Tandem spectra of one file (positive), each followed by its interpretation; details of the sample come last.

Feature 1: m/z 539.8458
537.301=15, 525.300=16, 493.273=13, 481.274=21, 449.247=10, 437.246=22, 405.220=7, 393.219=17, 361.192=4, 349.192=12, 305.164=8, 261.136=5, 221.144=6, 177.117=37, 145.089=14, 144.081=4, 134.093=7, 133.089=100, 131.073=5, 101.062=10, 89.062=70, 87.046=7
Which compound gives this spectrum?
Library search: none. No formula scored well. By mass alone: 89.062 C4H9O2+, 87.046 C4H7O2+. Possible markers: 89.062 (polyethylene glycol unit). It comes off at 228 s.

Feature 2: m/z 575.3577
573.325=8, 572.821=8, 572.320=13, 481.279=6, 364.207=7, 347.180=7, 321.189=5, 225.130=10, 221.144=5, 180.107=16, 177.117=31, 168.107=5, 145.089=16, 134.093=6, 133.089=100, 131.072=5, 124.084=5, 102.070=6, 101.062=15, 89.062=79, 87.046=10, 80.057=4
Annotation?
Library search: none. No formula scored well. By mass alone: 89.062 C4H9O2+, 87.046 C4H7O2+. Possible markers: 89.062 (polyethylene glycol unit). It comes off at 233 s.

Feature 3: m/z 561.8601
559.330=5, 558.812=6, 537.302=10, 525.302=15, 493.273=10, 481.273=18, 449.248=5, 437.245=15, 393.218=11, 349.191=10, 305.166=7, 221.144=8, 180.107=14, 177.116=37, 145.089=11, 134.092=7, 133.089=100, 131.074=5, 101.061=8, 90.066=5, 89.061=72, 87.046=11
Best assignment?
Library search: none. No formula scored well. By mass alone: 89.061 C4H9O2+, 87.046 C4H7O2+. Possible markers: 89.061 (polyethylene glycol unit). It comes off at 231 s.

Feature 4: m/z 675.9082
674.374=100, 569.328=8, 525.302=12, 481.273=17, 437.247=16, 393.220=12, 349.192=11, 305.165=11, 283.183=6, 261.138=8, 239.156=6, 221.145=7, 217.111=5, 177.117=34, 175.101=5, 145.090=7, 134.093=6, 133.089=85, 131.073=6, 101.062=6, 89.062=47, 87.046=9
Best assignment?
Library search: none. No formula scored well. By mass alone: 101.062 C5H9O2+, 89.062 C4H9O2+, 87.046 C4H7O2+. Possible markers: 89.062 (polyethylene glycol unit). It comes off at 233 s.

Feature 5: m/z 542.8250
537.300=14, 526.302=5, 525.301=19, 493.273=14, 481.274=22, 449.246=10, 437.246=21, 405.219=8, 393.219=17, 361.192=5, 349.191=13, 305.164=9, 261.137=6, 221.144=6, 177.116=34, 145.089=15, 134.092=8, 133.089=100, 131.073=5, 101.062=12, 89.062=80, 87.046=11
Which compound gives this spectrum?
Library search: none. No formula scored well. By mass alone: 101.062 C5H9O2+, 89.062 C4H9O2+, 87.046 C4H7O2+. Possible markers: 89.062 (polyethylene glycol unit). It comes off at 228 s.

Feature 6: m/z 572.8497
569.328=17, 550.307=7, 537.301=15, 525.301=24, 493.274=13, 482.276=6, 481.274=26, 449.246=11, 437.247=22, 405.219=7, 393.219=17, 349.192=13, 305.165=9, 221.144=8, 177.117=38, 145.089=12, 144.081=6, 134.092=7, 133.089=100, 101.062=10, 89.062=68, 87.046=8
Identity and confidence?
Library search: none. No formula scored well. By mass alone: 89.062 C4H9O2+, 87.046 C4H7O2+. Possible markers: 89.062 (polyethylene glycol unit). It comes off at 231 s.

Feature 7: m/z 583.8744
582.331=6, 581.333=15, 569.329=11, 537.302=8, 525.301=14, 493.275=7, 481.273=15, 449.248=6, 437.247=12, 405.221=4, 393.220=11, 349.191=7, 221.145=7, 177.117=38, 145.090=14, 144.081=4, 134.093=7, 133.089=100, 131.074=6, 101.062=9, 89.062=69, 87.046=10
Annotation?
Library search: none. No formula scored well. By mass alone: 89.062 C4H9O2+, 87.046 C4H7O2+. Possible markers: 89.062 (polyethylene glycol unit). It comes off at 233 s.

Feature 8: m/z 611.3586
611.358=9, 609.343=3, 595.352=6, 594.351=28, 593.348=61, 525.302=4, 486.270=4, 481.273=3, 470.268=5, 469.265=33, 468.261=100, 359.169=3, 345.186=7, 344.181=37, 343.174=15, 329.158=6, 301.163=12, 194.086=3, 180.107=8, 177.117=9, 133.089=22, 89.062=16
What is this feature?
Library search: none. Candidate ion formulas, none certain: C31H51N2O10+ 0.08. Losses from the precursor: H2O to 593.348. By mass alone: 89.062 C4H9O2+. Possible markers: 89.062 (polyethylene glycol unit). It comes off at 236 s.

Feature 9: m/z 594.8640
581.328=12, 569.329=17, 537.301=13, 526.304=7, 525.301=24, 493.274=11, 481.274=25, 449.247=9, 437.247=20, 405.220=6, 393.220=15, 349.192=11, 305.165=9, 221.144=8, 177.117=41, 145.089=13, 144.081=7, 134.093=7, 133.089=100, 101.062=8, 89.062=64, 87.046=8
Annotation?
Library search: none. No formula scored well. By mass alone: 101.062 C5H9O2+, 89.062 C4H9O2+, 87.046 C4H7O2+. Possible markers: 89.062 (polyethylene glycol unit). It comes off at 232 s.

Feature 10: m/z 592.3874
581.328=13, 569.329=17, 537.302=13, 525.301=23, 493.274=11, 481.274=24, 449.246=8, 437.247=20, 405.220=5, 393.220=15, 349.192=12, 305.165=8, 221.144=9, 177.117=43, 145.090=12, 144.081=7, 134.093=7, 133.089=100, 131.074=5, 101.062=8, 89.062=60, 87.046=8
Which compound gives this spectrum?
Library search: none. Candidate ion formulas, none certain: C33H54NO8+ 0.14. By mass alone: 89.062 C4H9O2+, 87.046 C4H7O2+. Possible markers: 89.062 (polyethylene glycol unit). It comes off at 233 s.

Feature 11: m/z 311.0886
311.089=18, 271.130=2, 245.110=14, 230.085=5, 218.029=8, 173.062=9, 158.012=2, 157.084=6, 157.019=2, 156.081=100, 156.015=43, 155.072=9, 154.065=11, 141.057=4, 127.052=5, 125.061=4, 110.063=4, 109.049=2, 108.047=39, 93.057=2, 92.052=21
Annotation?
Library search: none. Candidate ion formulas, none certain: C13H15N2O7+ 0.55. Top candidate: [M+H]+ of C13H14N2O7. Under C13H15N2O7+: fragment formulas: 218.029 C7H8NO7+, 173.062 C11H9O2+, 156.081 C11H10N+, 156.015 C2H6NO7+, 155.072 C8H11O3+, 154.065 C11H8N+, 127.052 C5H7N2O2+, 110.063 C6H8NO+, 108.047 C6H6NO+, 92.052 C6H6N+. It comes off at 231 s.

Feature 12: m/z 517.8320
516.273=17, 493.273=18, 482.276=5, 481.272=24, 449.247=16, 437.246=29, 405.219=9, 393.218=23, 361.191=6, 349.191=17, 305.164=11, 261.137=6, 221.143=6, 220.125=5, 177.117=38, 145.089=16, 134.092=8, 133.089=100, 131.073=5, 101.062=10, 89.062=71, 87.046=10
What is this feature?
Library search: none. No formula scored well. By mass alone: 89.062 C4H9O2+, 87.046 C4H7O2+. Possible markers: 89.062 (polyethylene glycol unit). It comes off at 225 s.

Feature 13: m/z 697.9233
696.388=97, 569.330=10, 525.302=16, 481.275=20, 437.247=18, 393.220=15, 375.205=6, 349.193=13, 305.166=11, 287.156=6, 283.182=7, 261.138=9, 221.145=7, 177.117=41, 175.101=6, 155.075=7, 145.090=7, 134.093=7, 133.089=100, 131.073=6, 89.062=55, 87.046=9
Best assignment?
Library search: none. No formula scored well. By mass alone: 89.062 C4H9O2+, 87.046 C4H7O2+. Possible markers: 89.062 (polyethylene glycol unit). It comes off at 235 s.

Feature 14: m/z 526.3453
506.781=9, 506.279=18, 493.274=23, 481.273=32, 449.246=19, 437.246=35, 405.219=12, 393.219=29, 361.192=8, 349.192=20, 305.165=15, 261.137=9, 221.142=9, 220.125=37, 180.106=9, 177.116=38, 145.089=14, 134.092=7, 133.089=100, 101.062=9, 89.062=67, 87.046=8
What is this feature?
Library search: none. No formula scored well. By mass alone: 89.062 C4H9O2+, 87.046 C4H7O2+. Possible markers: 89.062 (polyethylene glycol unit). It comes off at 225 s.

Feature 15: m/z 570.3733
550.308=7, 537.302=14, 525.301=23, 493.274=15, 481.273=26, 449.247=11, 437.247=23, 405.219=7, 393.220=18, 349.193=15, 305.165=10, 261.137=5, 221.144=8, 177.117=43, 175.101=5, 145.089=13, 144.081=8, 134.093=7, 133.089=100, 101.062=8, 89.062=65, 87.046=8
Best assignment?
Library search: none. No formula scored well. By mass alone: 89.062 C4H9O2+, 87.046 C4H7O2+. Possible markers: 89.062 (polyethylene glycol unit). It comes off at 231 s.

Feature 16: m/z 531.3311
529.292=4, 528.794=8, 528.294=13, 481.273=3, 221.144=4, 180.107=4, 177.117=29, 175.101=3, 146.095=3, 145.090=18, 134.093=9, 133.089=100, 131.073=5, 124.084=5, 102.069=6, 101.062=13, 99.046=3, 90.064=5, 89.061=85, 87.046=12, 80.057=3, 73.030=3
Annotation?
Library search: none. No formula scored well. By mass alone: 89.061 C4H9O2+, 87.046 C4H7O2+. Possible markers: 89.061 (polyethylene glycol unit). It comes off at 228 s.

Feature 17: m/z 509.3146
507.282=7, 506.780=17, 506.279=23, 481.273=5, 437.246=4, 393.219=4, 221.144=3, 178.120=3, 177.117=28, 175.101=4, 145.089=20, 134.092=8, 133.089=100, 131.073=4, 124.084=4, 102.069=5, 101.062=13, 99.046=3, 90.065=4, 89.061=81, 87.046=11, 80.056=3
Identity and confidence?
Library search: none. No formula scored well. By mass alone: 89.061 C4H9O2+, 87.046 C4H7O2+. Possible markers: 89.061 (polyethylene glycol unit). It comes off at 225 s.

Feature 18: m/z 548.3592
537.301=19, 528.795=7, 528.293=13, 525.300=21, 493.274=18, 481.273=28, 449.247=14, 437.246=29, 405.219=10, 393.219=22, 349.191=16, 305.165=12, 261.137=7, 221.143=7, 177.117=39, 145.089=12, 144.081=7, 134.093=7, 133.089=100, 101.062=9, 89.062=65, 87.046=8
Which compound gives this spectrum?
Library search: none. Candidate ion formulas, none certain: C31H50NO7+ 0.10. By mass alone: 89.062 C4H9O2+, 87.046 C4H7O2+. Possible markers: 89.062 (polyethylene glycol unit). It comes off at 228 s.

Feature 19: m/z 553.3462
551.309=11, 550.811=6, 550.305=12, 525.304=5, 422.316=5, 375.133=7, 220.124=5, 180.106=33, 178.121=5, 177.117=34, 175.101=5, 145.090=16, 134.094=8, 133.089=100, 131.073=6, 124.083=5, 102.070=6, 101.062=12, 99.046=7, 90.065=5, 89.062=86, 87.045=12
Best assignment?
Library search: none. No formula scored well. By mass alone: 89.062 C4H9O2+, 87.045 C4H7O2+. Possible markers: 89.062 (polyethylene glycol unit). It comes off at 232 s.

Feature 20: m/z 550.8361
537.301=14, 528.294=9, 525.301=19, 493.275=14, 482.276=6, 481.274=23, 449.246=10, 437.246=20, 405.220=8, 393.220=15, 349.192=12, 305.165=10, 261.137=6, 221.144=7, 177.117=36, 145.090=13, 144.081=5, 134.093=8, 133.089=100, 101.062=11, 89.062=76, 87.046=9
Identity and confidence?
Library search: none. No formula scored well. By mass alone: 101.062 C5H9O2+, 89.062 C4H9O2+, 87.046 C4H7O2+. Possible markers: 89.062 (polyethylene glycol unit). It comes off at 229 s.

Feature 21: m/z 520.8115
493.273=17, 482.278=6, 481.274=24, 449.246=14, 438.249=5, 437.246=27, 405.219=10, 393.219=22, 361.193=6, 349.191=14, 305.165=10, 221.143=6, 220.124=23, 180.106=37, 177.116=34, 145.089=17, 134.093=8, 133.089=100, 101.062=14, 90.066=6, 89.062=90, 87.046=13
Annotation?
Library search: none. No formula scored well. By mass alone: 89.062 C4H9O2+, 87.046 C4H7O2+. Possible markers: 89.062 (polyethylene glycol unit). It comes off at 227 s.

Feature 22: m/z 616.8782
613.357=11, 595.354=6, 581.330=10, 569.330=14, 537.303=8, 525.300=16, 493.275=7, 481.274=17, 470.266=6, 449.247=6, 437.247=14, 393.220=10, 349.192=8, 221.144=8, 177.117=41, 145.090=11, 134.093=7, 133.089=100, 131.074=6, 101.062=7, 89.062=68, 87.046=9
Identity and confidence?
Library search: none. No formula scored well. By mass alone: 89.062 C4H9O2+, 87.046 C4H7O2+. Possible markers: 89.062 (polyethylene glycol unit). It comes off at 236 s.

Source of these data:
Species: Homo sapiens
Mass spectrometer: impact
Study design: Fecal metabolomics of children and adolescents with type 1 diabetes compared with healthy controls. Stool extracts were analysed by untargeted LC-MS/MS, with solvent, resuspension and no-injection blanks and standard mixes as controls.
Material: feces
Extract: methanol-water (1:1)
Clinical group: type 1 diabetes
Method: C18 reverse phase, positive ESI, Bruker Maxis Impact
Study: SEED Grants - - Fecal
